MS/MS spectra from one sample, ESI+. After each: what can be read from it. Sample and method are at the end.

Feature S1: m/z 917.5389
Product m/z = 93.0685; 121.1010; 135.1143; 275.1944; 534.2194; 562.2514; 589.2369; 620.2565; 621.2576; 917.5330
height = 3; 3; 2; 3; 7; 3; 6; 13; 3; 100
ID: By mass alone: 93.0685 C7H9+. Elutes at 1122 s.

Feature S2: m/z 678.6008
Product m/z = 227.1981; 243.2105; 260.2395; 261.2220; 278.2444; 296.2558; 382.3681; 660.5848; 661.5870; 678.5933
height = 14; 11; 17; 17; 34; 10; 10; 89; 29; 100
ion = C14H27O2+; -; -; -; C18H32NO+; C18H34NO2+; -; C42H78NO4+; -; C42H80NO5+ (precursor)
ID: Tentatively the lipid Cer 42:3;O4 (C42H79NO5, [M+H]+). Elutes at 1121 s.

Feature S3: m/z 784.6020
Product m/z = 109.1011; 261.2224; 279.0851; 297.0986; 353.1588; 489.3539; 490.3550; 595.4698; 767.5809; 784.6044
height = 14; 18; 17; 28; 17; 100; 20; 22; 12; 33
ion = C8H13+; -; C14H15O6+; C17H15NO4+•; C21H23NO4+•; C30H49O5+; -; C39H63O4+; -; C48H82NO7+ (precursor)
ID: Ion formula probably C48H82NO7+. Elutes at 1136 s.

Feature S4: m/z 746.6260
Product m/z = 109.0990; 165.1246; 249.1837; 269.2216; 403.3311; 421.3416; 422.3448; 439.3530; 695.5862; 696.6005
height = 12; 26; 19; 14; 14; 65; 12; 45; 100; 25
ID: Ion formula probably C46H84NO6+. This scan alone may not settle the call. Elutes at 1130 s.

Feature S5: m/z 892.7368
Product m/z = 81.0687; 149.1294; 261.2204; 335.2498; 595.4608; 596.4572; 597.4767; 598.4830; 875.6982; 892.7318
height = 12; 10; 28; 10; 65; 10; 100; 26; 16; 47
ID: Ion formula probably C57H98NO6+. This scan alone may not settle the call. Elutes at 1129 s.

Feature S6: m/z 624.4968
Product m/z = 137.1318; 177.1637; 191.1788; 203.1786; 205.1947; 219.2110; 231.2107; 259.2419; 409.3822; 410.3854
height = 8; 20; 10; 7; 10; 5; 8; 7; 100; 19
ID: Ion C40H66NO4+, likely [M+NH4]+ of C40H62O4; structure open. Elutes at 1141 s.

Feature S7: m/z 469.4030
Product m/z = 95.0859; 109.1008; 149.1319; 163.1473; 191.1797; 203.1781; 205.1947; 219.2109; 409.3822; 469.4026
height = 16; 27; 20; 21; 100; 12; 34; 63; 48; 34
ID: Ion formula probably C32H53O2+. This ion alone may not settle the call. Elutes at 1143 s.

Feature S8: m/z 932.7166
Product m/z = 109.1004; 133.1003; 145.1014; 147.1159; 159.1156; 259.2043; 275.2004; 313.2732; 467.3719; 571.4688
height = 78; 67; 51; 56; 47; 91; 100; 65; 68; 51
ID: By mass alone: 159.1156 C12H15+, 109.1004 C8H13+. Elutes at 1142 s.

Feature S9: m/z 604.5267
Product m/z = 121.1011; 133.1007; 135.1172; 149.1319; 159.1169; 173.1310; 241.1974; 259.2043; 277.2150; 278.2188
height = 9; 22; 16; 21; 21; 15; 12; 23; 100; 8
ion = -; -; -; -; -; C13H17+; -; C18H27O+; C18H29O2+; -
ID: [M+NH4]+ of C38H66O4; a weak lead is CCC=CCC=CCC=CCC=CCCCCC(=O)OC(CCCCCC)CCCCCCCCCCCCC(=O)O or something close to it. Elutes at 1141 s.

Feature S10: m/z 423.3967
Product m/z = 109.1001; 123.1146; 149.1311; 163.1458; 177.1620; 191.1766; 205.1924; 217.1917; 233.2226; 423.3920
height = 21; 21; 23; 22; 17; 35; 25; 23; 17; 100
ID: By mass alone: 109.1001 C8H13+. Elutes at 1131 s.

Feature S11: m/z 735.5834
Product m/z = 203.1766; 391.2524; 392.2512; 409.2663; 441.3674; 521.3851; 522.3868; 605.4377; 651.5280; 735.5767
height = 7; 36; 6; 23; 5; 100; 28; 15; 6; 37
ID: Ion formula probably C43H79N2O7+. Elutes at 1120 s.

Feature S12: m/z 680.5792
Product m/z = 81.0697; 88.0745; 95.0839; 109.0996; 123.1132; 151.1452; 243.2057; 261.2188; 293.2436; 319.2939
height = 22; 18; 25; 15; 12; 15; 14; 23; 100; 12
ion = C6H9+; -; C7H11+; C8H13+; -; -; -; C18H29O+; C19H33O2+; -
ID: Ion C41H78NO6+, likely [M+NH4]+ of C41H74O6; structure open. Elutes at 1133 s.

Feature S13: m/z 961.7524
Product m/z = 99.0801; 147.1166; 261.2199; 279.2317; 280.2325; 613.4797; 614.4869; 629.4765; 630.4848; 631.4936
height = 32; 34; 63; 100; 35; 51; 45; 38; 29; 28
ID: By mass alone: 99.0801 C6H11O+. Elutes at 1145 s.

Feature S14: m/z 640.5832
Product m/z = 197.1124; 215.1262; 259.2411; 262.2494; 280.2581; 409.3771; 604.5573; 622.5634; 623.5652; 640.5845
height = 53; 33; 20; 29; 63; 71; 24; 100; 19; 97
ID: Ion formula probably C39H78NO5+. Elutes at 1133 s.

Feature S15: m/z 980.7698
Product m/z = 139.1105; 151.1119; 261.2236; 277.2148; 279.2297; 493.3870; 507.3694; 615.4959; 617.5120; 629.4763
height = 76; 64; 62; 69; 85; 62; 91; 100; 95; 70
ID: Unknown. Elutes at 1139 s.

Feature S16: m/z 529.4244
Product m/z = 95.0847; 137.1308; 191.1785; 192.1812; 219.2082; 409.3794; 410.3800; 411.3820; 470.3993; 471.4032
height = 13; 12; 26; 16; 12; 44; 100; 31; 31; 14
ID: Composition C34H57O4+; not identified further. Some main peaks are unassigned, so the spectrum may be mixed. Elutes at 1127 s.

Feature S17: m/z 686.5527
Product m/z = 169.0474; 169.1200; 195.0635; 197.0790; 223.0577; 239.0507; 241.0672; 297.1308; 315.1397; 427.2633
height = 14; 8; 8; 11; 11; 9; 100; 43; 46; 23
ion = C8H9O4+; C10H17O2+; C10H11O4+; C10H13O4+; C11H11O5+; -; -; C15H21O6+; C15H23O7+; -
ID: Ion formula probably C39H76NO8+. Elutes at 1121 s.

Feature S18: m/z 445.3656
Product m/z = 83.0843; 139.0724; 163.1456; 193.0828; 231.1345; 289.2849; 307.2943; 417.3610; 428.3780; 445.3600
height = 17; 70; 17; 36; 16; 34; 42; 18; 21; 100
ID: By mass alone: 83.0843 C6H11+. Elutes at 1130 s.

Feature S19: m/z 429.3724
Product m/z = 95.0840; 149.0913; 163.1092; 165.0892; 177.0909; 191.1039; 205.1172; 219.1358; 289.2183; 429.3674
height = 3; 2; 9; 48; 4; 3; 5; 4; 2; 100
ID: Candidate ion formulas, none certain: C29H49O2+ (score 0.58, explains 40%). If C29H49O2+: main product ions: 219.1358 C14H19O2+, 165.0892 C10H13O2+, 95.0840 C7H11+. Elutes at 1132 s.

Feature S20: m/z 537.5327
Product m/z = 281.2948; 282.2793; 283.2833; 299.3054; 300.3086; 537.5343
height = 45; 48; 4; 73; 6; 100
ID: Ion formula probably C34H69N2O2+. The call may need more than this one scan. Elutes at 1142 s.

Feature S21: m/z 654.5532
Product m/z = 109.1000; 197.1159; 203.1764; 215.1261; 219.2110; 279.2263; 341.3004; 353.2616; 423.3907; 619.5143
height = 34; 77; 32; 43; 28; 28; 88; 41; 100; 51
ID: Neutral losses: H2O + NH3 to 619.5143. By mass alone: 109.1000 C8H13+. Elutes at 1132 s.

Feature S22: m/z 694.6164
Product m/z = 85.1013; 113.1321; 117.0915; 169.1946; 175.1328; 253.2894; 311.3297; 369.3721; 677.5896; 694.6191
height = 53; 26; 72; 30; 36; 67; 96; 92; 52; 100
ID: Neutral losses: NH3 to 677.5896. By mass alone: 169.1946 C12H25+, 113.1321 C8H17+, 85.1013 C6H13+. Elutes at 1145 s.

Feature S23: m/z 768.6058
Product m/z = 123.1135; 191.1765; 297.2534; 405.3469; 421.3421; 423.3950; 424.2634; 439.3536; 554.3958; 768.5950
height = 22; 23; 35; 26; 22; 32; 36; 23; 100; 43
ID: Ion formula probably C46H83NNaO6+. This ion alone may not settle the call. Elutes at 1134 s.

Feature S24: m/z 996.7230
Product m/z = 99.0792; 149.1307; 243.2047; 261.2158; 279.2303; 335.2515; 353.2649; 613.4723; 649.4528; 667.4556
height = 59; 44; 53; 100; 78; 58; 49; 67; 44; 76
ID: No annotation. Elutes at 1119 s.

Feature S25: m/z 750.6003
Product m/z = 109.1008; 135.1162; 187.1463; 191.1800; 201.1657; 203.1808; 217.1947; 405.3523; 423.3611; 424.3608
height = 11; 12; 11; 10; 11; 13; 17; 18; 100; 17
ion = C8H13+; -; C14H19+; -; -; -; -; C23H49O5+; C30H47O+; -
ID: Ion formula probably C48H80NO5+. Elutes at 1139 s.

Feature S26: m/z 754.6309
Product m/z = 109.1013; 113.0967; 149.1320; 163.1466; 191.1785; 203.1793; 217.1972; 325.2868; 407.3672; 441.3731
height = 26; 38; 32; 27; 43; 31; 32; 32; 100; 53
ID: By mass alone: 163.1466 C12H19+. Elutes at 1138 s.

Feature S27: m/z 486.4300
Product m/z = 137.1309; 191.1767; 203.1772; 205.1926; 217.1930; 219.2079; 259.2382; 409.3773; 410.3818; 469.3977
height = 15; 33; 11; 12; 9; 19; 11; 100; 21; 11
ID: Ion C32H56NO2+, likely [M+NH4]+ of C32H52O2; structure open. Some main peaks are unassigned, so the spectrum may be mixed. Elutes at 1123 s.

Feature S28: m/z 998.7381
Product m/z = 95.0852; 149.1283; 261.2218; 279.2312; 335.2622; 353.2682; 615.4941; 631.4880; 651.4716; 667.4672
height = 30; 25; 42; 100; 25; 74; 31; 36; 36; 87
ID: By mass alone: 95.0852 C7H11+. Elutes at 1138 s.

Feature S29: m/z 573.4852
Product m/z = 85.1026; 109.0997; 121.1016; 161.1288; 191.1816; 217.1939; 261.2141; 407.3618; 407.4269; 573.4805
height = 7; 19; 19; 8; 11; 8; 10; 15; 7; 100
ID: By mass alone: 109.0997 C8H13+. Elutes at 1126 s.

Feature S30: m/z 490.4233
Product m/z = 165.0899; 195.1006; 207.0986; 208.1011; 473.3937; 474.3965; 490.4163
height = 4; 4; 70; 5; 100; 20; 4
ion = C10H13O2+; -; -; -; C31H53O3+; -; C31H56NO3+ (precursor)
ID: [M+NH4]+ of C31H52O3; probably alpha-TOCHOPHERYL ACETATE, CC(=O)Oc1c(C)c(C)c2c(c1C)CCC(C)(CCCC(C)CCCC(C)CCCC(C)C)O2 or a near isomer. Likely class: Prenol lipids. Elutes at 1118 s.
Ranked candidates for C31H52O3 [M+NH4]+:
  alpha-TOCHOPHERYL ACETATE, CC(=O)Oc1c(C)c(C)c2c(c1C)CCC(C)(CCCC(C)CCCC(C)CCCC(C)C)O2: 0.77
  other: 0.23

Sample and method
Species: Euphorbia lagascae
Instrument: maXis
Extract: ethyl acetate then acetonitrile
Setting: botanical garden greenhouse
Method: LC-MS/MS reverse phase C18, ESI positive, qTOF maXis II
Material: whole plant, pooled specimens
Project: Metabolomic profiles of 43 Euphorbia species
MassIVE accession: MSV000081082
